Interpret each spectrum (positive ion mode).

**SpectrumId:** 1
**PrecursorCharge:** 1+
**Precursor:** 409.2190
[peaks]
(123.042; 36) C5H8NaO2+
(150.177; 7)
(172.115; 6)
(227.262; 6)
(296.151; 6)
(409.221; 100) precursor
Best ion formula, uncertain: C20H34NaO7+. tR 9.3 min.

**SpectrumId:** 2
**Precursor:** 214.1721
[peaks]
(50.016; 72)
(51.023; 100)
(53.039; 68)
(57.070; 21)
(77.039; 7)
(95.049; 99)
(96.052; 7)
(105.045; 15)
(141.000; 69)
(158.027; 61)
Unassigned. tR 9.3 min.

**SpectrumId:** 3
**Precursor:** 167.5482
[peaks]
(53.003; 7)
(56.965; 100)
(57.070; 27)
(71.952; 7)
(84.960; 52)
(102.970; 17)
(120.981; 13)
Likely inorganic or metal-containing ion. tR 9.3 min.

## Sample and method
Species: Homo sapiens
MS platform: Q Exactive
Clinical group: first episode psychosis
Material: plasma
Data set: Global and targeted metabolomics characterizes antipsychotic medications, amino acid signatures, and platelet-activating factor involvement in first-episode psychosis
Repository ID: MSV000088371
